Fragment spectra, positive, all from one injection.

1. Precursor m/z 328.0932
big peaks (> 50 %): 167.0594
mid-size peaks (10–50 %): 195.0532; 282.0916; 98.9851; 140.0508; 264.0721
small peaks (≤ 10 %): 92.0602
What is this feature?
Low-mass fragments fit 140.0508 C10H6N+. No confident formula. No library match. Retention 1096 s.

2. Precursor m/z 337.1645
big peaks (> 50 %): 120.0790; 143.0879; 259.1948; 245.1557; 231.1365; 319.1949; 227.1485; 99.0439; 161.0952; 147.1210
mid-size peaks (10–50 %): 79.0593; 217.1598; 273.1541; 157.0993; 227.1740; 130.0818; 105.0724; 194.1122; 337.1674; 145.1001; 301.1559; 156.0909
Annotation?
No confident formula. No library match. Retention 1096 s.

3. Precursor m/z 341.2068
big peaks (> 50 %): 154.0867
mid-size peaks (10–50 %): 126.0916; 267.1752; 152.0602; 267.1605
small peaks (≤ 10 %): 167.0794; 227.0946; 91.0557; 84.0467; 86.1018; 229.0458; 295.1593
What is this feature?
Candidate ion formulas, none certain: C17H29N2O5+ 0.15. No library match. Retention 1097 s.

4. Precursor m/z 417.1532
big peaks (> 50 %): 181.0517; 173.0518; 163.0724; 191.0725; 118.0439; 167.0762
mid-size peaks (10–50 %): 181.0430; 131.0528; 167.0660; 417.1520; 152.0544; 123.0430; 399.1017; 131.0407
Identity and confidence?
Ion formula C22H25O8+; adduct and structure open. A better scan would help confirm this. Retention 1098 s.

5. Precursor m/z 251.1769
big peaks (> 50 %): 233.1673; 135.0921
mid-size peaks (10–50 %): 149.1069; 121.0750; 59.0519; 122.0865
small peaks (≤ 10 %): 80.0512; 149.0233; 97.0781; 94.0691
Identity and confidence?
Precursor loses H2O to 233.1673. Low-mass fragments fit 149.1069 C9H13N2+. No confident formula. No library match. Retention 1099 s.

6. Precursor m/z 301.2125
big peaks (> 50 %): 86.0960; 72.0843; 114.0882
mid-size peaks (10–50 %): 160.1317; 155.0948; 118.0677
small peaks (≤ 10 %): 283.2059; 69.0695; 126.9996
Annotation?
Low-mass fragments fit 86.0960 C5H12N+, 69.0695 C5H9+. No confident formula. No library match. Retention 1101 s.

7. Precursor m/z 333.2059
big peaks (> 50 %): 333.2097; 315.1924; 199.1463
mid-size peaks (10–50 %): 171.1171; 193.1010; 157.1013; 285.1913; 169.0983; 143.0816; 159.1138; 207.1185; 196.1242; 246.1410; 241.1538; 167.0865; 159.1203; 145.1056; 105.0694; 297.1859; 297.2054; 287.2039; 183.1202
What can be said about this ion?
Precursor loses 2 H2O to 297.1859. Low-mass fragments fit 171.1171 C13H15+, 157.1013 C12H13+, 143.0816 C6H11N2O2+, 105.0694 C8H9+. No confident formula. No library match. Retention 1102 s.

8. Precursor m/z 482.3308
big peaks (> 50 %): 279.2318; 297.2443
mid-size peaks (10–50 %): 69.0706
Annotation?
Ion formula C23H48NO9+; adduct and structure open. A better scan would help confirm this. Retention 1102 s.

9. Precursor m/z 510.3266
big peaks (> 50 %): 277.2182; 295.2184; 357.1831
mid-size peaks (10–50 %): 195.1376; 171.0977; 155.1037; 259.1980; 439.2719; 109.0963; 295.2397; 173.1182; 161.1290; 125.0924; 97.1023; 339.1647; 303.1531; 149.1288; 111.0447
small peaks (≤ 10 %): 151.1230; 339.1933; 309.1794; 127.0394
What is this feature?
Tentative composition C24H48NO10+. The call may need more than this one scan. Retention 1103 s.

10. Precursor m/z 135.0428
big peaks (> 50 %): 77.0383 [C6H5+]
mid-size peaks (10–50 %): 51.0270; 50.0164; 65.0403; 103.0554
small peaks (≤ 10 %): 53.0404; 53.0470; 79.0566
What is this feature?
Likely formula C8H6O2 ([M+H]+, ion C8H7O2+). Confidence 0.79. Retention 1106 s.

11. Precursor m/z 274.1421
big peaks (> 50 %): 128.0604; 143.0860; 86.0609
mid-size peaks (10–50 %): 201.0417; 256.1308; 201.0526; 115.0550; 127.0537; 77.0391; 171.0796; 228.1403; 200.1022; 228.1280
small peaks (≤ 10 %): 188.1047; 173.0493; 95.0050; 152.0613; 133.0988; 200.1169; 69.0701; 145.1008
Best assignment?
Tentative composition C16H20NO3+. A better scan would help confirm this. Retention 1106 s.

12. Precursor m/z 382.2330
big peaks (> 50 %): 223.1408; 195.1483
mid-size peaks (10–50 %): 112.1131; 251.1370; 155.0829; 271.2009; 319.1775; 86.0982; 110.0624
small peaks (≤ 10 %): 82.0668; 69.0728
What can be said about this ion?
Low-mass fragments fit 112.1131 C7H14N+. Candidate ion formulas, none certain: C19H32N3O5+ 0.31. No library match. Retention 1106 s.

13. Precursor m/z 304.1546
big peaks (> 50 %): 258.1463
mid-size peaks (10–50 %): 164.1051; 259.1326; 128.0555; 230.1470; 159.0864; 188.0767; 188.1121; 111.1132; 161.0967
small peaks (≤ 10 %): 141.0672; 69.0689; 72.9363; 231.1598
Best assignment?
Tentative composition C17H22NO4+. A better scan would help confirm this. Retention 1107 s.

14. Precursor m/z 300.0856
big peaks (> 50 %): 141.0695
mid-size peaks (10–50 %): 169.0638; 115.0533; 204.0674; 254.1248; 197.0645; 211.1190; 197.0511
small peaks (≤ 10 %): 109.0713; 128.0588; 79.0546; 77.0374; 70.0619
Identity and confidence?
Low-mass fragments fit 141.0695 C11H9+, 79.0546 C6H7+. No confident formula. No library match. Retention 1109 s.

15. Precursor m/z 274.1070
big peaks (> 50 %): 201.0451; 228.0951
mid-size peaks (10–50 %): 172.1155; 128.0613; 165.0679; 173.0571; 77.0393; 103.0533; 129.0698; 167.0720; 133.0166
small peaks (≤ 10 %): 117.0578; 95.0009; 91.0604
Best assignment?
Tentative composition C15H16NO4+. A better scan would help confirm this. Some main peaks are unassigned, so the spectrum may be mixed. Retention 1110 s.

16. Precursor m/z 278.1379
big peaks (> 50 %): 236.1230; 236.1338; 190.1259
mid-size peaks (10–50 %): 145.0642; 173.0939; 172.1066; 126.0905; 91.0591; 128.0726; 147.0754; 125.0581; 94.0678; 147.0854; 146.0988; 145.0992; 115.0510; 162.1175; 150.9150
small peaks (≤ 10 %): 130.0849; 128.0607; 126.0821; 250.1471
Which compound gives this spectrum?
Likely formula C15H19NO4 ([M+H]+, ion C15H20NO4+). Some main peaks are unassigned, so the spectrum may be mixed. Retention 1110 s.

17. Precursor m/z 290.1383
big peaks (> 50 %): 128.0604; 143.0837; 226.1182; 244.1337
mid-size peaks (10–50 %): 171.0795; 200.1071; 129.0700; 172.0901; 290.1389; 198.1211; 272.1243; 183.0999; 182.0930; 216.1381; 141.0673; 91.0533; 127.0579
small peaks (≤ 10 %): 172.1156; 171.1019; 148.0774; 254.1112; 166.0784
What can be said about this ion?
Precursor loses CH2O2 to 244.1337, C2H2O3 to 216.1381. Low-mass fragments fit 129.0700 C10H9+. No confident formula. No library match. Retention 1111 s.

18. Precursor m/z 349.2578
big peaks (> 50 %): 295.2270 [C18H31O3+]
mid-size peaks (10–50 %): 81.0696 [C6H9+]; 277.2113; 95.0844; 105.0659; 153.0733; 93.0709 [C7H9+]; 155.0887; 79.0554 [C6H7+]
small peaks (≤ 10 %): 83.0495 [C5H7O+]; 141.1284 [C9H17O+]; 133.0997; 113.0946; 107.0877; 149.0952 [C10H13O+]; 179.1441 [C12H19O+]
What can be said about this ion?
Tentative composition C18H37O6+. A better scan would help confirm this. Confidence 0.76. Retention 1111 s.
Structure candidates for C18H36O6 [M+H]+, most likely first: 9,10,12,13-Tetrahydroxyoctadecanoic acid, CCCCCC(O)C(O)CC(O)C(O)CCCCCCCC(=O)O: 0.14; Tetrasclerol E, CCCC(O)C(O)CCC(O)C(O)CCCCCCCCC(=O)O: 0.04; 2,3,4,18-tetrahydroxyoctadecanoic acid, O=C(O)C(O)C(O)C(O)CCCCCCCCCCCCCCO: 0.03; none of these: 0.79

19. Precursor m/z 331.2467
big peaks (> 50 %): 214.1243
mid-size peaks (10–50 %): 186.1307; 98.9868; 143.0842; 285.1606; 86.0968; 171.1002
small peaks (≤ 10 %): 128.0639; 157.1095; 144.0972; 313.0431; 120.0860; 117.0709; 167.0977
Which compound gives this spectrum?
Low-mass fragments fit 117.0709 C9H9+, 86.0968 C5H12N+. No confident formula. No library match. Retention 1112 s.

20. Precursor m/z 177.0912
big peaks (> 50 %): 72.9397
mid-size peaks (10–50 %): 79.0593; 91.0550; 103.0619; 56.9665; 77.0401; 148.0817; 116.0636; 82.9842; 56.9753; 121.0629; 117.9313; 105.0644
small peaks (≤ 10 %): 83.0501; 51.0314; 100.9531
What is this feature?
Low-mass fragments fit 91.0550 C7H7+, 83.0501 C5H7O+. No confident formula. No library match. Retention 1112 s.

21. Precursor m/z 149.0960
big peaks (> 50 %): 65.0389 [C5H5+]
mid-size peaks (10–50 %): 72.9387; 93.0314; 90.9030; 55.9346; 77.0383 [C6H5+]
small peaks (≤ 10 %): 57.9376; 133.0143; 121.0203; 121.0296
What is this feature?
Likely formula C10H12O ([M+H]+, ion C10H13O+). A better scan would help confirm this. Confidence 0.75. Retention 1113 s.
Structure candidates for C10H12O [M+H]+, most likely first: Mesitaldehyde, Cc1cc(C)c(C=O)c(C)c1: 0.23; Cuminaldehyde, CC(C)c1ccc(C=O)cc1: 0.06; none of these: 0.71

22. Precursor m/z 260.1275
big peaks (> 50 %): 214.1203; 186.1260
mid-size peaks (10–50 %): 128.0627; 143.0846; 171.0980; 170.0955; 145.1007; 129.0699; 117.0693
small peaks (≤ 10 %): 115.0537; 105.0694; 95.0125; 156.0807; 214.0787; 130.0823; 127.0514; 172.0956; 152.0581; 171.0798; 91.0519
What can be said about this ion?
Tentative composition C15H18NO3+. Another ion of the same compound would help confirm this. Retention 1114 s.

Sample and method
Source given for the study: vinegar
Instrument: Agilent 5977B,  TripleTOF5600
Material: commercial vinegar
Title: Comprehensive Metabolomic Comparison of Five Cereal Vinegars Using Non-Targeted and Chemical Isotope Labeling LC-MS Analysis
